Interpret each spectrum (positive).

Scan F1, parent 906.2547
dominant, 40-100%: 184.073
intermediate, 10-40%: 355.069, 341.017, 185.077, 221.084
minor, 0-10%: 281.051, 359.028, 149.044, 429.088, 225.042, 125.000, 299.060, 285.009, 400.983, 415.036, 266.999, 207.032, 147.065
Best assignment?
Reads as siloxane background ion. Confidence 0.95. Retention 1443 s.

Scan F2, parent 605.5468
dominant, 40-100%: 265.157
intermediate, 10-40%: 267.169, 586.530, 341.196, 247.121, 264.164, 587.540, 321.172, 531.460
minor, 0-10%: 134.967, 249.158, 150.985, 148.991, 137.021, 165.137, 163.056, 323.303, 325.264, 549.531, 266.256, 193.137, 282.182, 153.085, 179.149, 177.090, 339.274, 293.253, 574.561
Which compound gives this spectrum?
Best ion formula, uncertain: C39H73O4+. Retention 1445 s.

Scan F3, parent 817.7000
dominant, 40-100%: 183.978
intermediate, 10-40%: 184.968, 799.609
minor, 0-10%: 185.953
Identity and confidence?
Best ion formula, uncertain: C47H96N2O6P+. What was isolated is the M+2 isotope of that ion. Retention 1447 s.

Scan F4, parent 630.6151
dominant, 40-100%: 264.268 [C18H34N+]
intermediate, 10-40%: 282.279 [C18H36NO+], 252.268 [C17H34N+]
Which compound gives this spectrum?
Tentatively the lipid Cer 42:2;O2 (C42H81NO3, [M+H-H2O]+). Confidence 0.67. Retention 1454 s.

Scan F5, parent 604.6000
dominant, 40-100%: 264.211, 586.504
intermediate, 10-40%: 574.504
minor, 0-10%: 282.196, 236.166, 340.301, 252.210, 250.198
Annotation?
Ion formula C40H78NO2+; adduct and structure open. This scan alone may not settle the call. Much of the strong signal is not assigned to this ion. Retention 1456 s.

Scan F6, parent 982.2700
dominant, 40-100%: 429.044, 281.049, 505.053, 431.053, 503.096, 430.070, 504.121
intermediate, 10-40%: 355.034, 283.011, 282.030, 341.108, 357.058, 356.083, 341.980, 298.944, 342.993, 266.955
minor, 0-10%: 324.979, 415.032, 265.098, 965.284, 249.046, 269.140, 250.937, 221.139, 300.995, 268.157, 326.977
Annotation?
Reads as siloxane background ion. This scan alone may not settle the call. Confidence 0.93. Retention 1464 s.

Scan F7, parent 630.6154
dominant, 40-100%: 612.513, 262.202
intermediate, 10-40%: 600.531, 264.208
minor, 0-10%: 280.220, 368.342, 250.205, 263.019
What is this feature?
Ion formula C42H80NO2+; adduct and structure open. This scan alone may not settle the call. Much of the strong signal is not assigned to this ion. Retention 1467 s.

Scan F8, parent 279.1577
dominant, 40-100%: 149.023 [C8H5O3+]
What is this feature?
C16H23O4+; most likely C16H22O4 as [M+H]+. No structure assigned. This scan alone may not settle the call. Confidence 0.72. Retention 1470 s.
Candidates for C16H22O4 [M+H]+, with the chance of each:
  Dibutyl phthalate, CCCCOC(=O)c1ccccc1C(=O)OCCCC: 0.25
  Diisobutyl phthalate, CC(C)COC(=O)c1ccccc1C(=O)OCC(C)C: 0.06
  Octyl hydrogen phthalate, CCCCCCCCOC(=O)c1ccccc1C(=O)O: 0.06
  something else: 0.63

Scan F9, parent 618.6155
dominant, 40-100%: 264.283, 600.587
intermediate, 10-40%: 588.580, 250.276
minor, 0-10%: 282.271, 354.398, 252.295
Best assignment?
Ion formula C41H80NO2+; adduct and structure open. This scan alone may not settle the call. Retention 1481 s.

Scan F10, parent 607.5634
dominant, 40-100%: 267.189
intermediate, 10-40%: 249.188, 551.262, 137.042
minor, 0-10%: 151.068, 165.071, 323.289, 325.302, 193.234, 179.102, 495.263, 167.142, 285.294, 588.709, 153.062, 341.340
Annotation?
Ion formula C39H75O4+; adduct and structure open. This scan alone may not settle the call. Retention 1489 s.

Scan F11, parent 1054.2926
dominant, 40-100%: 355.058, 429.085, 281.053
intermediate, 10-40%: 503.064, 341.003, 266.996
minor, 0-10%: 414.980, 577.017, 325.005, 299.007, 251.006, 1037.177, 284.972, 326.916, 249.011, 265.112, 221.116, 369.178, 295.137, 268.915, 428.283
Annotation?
Reads as siloxane background ion. This scan alone may not settle the call. Confidence 0.93. Retention 1493 s.

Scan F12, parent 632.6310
dominant, 40-100%: 264.304, 614.595 [C42H78O2+•]
intermediate, 10-40%: 602.601
minor, 0-10%: 282.304, 368.414, 252.275
Which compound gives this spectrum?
Ion formula C42H82NO2+; adduct and structure open. Likely class: Sphingolipids. This scan alone may not settle the call. Confidence 0.98. Retention 1504 s.

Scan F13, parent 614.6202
dominant, 40-100%: 264.231 [C17H30NO+]
minor, 0-10%: 368.357
Best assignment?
Best ion formula, uncertain: C42H80NO+. Confidence 0.73. Retention 1510 s.

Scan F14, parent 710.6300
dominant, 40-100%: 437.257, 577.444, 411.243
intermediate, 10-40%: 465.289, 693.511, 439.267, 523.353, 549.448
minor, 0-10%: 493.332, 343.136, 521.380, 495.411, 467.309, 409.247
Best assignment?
Ion formula C43H84NO6+; adduct and structure open. This scan alone may not settle the call. Much of the strong signal is not assigned to this ion. Retention 1511 s.

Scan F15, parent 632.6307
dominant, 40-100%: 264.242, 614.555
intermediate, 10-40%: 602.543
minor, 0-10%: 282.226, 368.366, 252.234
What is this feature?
Ion formula C42H82NO2+; adduct and structure open. This scan alone may not settle the call. Much of the strong signal is not assigned to this ion. Retention 1513 s.

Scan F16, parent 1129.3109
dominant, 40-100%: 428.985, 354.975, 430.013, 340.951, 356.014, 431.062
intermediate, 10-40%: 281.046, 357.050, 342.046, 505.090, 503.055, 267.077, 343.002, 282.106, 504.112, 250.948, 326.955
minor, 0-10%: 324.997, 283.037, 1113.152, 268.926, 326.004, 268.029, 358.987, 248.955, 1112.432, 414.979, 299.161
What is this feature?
Reads as siloxane background ion. This scan alone may not settle the call. Confidence 0.93. Retention 1515 s.

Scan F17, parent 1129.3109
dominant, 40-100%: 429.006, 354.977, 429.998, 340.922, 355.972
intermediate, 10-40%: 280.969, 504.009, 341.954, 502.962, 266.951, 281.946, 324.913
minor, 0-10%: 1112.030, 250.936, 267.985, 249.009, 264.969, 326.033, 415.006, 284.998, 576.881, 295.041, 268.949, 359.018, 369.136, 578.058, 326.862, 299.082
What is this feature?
Reads as siloxane background ion. This scan alone may not settle the call. Confidence 0.93. Retention 1515 s.

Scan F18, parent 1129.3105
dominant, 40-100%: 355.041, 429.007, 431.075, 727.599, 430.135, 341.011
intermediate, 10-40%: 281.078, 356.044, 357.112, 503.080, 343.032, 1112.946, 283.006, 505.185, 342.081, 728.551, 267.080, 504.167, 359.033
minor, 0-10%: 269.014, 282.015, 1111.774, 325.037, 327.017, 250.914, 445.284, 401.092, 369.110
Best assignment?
Reads as siloxane background ion. This scan alone may not settle the call. Confidence 0.93. Retention 1524 s.

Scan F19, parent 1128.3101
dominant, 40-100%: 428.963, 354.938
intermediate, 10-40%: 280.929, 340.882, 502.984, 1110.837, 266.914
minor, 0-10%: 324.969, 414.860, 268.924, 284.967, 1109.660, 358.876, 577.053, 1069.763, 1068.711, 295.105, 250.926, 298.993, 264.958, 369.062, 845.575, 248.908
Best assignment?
Reads as siloxane background ion. This scan alone may not settle the call. Confidence 0.93. Retention 1526 s.

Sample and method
Mass spectrometer: LTQ Velos ETD
Study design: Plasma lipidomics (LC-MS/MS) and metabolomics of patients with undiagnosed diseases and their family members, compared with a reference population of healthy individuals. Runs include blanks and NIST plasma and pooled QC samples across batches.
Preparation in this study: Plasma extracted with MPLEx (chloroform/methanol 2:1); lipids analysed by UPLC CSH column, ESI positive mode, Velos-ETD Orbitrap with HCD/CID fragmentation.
Run type: pooled QC
Method: LC-MS/MS lipidomics, positive mode
Dataset: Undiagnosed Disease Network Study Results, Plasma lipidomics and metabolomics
